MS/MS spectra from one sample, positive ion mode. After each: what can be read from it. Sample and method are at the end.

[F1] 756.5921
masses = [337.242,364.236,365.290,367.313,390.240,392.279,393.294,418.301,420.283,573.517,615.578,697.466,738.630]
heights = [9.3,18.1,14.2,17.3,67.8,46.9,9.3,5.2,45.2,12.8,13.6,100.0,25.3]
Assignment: Tentative composition C43H83NO7P+. This scan alone may not settle the call. Eluted at 3671 s.

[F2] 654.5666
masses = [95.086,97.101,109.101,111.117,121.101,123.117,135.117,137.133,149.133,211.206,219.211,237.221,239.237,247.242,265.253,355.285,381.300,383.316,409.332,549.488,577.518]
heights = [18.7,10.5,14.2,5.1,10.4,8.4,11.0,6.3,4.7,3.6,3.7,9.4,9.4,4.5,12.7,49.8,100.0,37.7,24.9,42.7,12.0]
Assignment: Tentative composition C39H76NO6+. Eluted at 3729 s.
Peak formulas, by exact mass: 95.086 = C7H11+; 97.101 = C7H13+; 109.101 = C8H13+; 111.117 = C8H15+; 121.101 = C9H13+; 123.117 = C9H15+; 135.117 = C10H15+; 137.133 = C10H17+; 149.133 = C11H17+; 237.221 = C16H29O+; 239.237 = C16H31O+; 247.242 = C18H31+; 265.253 = C18H33O+; 355.285 = C21H39O4+; 381.300 = C23H41O4+; 383.316 = C23H43O4+; 409.332 = C25H45O4+; 549.488 = C35H65O4+; 577.518 = C37H69O4+ loss of C2H7NO2

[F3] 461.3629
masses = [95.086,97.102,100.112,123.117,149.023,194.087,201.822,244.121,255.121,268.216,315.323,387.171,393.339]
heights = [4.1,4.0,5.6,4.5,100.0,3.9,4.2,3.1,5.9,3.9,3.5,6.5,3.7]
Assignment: C29H49O4+; most likely C29H48O4 as [M+H]+. No structure assigned. Class: Benzene and substituted derivatives. Eluted at 3647 s.
Peak formulas, by exact mass: 95.086 = C7H11+; 123.117 = C9H15+; 149.023 = C8H5O3+
Ranked candidates for C29H48O4 [M+H]+: 1-O-decyl 2-O-undecyl benzene-1,2-dicarboxylate, CCCCCCCCCCCOC(=O)c1ccccc1C(=O)OCCCCCCCCCC 0.16; 2-henicosoxycarbonylbenzoic acid, CCCCCCCCCCCCCCCCCCCCCOC(=O)c1ccccc1C(=O)O 0.10; 2-O-heptan-2-yl 1-O-tetradecyl benzene-1,2-dicarboxylate, CCCCCCCCCCCCCCOC(=O)c1ccccc1C(=O)OC(C)CCCCC 0.03; none of these 0.71

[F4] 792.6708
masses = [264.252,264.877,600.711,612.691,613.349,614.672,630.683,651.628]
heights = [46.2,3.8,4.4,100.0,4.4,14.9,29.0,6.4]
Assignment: The ion is C48H90NO7+. This scan alone may not settle the call. Much of the strong signal is not assigned to this ion. Eluted at 3617 s.

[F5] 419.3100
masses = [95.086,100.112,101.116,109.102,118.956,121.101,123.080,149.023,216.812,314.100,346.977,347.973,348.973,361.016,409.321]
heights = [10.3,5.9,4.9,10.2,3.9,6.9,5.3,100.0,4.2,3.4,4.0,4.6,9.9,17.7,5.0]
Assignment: Fragments with one fitting formula: 121.101 C9H13+, 109.102 C8H13+, 100.112 C6H14N+, 95.086 C7H11+. Eluted at 3711 s.

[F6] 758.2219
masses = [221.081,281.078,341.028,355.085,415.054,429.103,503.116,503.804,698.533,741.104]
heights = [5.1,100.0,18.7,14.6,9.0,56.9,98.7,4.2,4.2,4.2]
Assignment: Reads as siloxane background ion. This scan alone may not settle the call. Eluted at 3750 s.

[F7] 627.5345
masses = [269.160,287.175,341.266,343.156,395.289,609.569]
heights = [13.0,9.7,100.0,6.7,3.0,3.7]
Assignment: The ion is C41H71O4+. This scan alone may not settle the call. Eluted at 3637 s.

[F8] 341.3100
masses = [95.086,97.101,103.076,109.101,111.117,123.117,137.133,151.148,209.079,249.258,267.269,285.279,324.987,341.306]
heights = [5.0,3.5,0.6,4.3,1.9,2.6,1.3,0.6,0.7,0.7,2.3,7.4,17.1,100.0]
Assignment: Fragments with one fitting formula: 137.133 C10H17+, 123.117 C9H15+, 111.117 C8H15+, 109.101 C8H13+, 97.101 C7H13+, 95.086 C7H11+. Eluted at 3877 s.

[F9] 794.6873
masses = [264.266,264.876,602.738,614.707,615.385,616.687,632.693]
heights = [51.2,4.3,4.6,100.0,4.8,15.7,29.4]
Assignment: The ion is C48H92NO7+. This scan alone may not settle the call. Much of the strong signal is not assigned to this ion. Eluted at 3761 s.

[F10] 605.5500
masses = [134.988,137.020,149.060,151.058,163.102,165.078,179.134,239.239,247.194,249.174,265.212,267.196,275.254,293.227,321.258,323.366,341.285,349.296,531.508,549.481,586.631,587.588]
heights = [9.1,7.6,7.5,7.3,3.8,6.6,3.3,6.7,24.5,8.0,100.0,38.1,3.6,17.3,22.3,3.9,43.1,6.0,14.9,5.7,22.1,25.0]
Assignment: The ion is C39H73O4+. This scan alone may not settle the call. Eluted at 3758 s.

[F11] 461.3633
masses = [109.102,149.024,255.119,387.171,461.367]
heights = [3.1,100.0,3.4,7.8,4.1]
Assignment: C29H49O4+; most likely C29H48O4 as [M+H]+. No structure assigned. Class: Benzene and substituted derivatives. Eluted at 3724 s.
Peak formulas, by exact mass: 149.024 = C8H5O3+; 461.367 = precursor
Ranked candidates for C29H48O4 [M+H]+: 1-O-decyl 2-O-undecyl benzene-1,2-dicarboxylate, CCCCCCCCCCCOC(=O)c1ccccc1C(=O)OCCCCCCCCCC 0.19; 2-henicosoxycarbonylbenzoic acid, CCCCCCCCCCCCCCCCCCCCCOC(=O)c1ccccc1C(=O)O 0.07; 1-O-decyl 2-O-(9-methyldecyl) benzene-1,2-dicarboxylate, CCCCCCCCCCOC(=O)c1ccccc1C(=O)OCCCCCCCCC(C)C 0.03; none of these 0.71

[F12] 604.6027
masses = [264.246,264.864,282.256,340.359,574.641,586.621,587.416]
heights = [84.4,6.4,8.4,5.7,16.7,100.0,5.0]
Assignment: Tentative composition C40H78NO2+. This scan alone may not settle the call. Much of the strong signal is not assigned to this ion. Eluted at 3783 s.

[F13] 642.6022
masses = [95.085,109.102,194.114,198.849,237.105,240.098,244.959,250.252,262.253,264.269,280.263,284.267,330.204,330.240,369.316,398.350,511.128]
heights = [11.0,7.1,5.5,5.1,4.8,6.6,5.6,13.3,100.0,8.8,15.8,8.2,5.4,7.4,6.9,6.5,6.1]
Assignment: Tentative composition C39H80NO5+. This scan alone may not settle the call. Eluted at 3753 s.
Peak formulas, by exact mass: 95.085 = C7H11+; 109.102 = C8H13+; 262.253 = C18H32N+; 264.269 = C18H34N+; 280.263 = C18H34NO+

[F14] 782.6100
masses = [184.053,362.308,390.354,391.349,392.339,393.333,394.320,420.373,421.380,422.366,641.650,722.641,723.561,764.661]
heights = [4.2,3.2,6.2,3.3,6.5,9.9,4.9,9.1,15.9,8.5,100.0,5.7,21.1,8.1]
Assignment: Tentative composition C45H85NO7P+. Eluted at 3636 s.
Peak formulas, by exact mass: 421.380 = C24H54O3P+; 641.650 = C44H83NO+•

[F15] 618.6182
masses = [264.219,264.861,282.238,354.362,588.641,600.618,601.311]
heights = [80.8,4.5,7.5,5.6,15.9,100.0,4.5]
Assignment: The ion is C41H80NO2+. This scan alone may not settle the call. Much of the strong signal is not assigned to this ion. Eluted at 3843 s.

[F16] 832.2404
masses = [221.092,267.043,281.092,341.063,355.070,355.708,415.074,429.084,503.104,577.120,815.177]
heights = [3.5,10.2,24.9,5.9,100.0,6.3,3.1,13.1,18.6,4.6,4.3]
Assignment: Reads as siloxane background ion. This scan alone may not settle the call. Eluted at 3862 s.

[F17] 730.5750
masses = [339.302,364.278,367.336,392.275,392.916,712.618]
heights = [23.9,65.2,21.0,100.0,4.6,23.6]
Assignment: The ion is C41H81NO7P+. This scan alone may not settle the call. Eluted at 3655 s.

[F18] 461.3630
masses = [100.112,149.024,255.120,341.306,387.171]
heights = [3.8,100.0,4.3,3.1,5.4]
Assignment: C29H49O4+; most likely C29H48O4 as [M+H]+. No structure assigned. Class: Benzene and substituted derivatives. Eluted at 3797 s.
Peak formulas, by exact mass: 149.024 = C8H5O3+
Ranked candidates for C29H48O4 [M+H]+: 1-O-decyl 2-O-undecyl benzene-1,2-dicarboxylate, CCCCCCCCCCCOC(=O)c1ccccc1C(=O)OCCCCCCCCCC 0.16; 2-henicosoxycarbonylbenzoic acid, CCCCCCCCCCCCCCCCCCCCCOC(=O)c1ccccc1C(=O)O 0.10; 2-O-heptan-2-yl 1-O-tetradecyl benzene-1,2-dicarboxylate, CCCCCCCCCCCCCCOC(=O)c1ccccc1C(=O)OC(C)CCCCC 0.03; none of these 0.71

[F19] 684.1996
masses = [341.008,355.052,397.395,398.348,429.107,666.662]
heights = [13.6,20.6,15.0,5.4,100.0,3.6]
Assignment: Reads as siloxane background ion. This scan alone may not settle the call. Eluted at 3707 s.

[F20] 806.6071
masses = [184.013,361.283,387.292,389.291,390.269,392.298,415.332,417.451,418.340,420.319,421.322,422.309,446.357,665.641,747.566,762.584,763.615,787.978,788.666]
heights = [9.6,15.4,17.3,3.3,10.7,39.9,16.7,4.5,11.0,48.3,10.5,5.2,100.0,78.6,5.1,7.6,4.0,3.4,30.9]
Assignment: Tentative composition C47H85NO7P+. This scan alone may not settle the call. Eluted at 3642 s.

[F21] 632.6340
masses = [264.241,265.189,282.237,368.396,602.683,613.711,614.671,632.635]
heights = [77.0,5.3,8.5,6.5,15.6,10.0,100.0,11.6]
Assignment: The ion is C42H82NO2+. This scan alone may not settle the call. Much of the strong signal is not assigned to this ion. Eluted at 3767 s.

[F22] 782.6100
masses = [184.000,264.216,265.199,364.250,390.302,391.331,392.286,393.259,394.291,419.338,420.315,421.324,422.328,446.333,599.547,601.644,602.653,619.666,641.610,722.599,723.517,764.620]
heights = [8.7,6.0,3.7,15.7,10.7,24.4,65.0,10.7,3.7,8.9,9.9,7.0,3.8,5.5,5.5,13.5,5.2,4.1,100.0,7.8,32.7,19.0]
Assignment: Tentative composition C45H85NO7P+. This scan alone may not settle the call. Eluted at 3697 s.

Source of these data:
Source: Mus musculus
Mass spectrometer: LTQ Orbitrap Velos
Preparation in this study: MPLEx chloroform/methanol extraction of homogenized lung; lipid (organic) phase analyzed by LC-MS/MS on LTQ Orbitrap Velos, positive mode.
This injection: time: 4 days; material: lung; method: lipidomics LC-MS/MS positive mode, LTQ Orbitrap Velos
Study: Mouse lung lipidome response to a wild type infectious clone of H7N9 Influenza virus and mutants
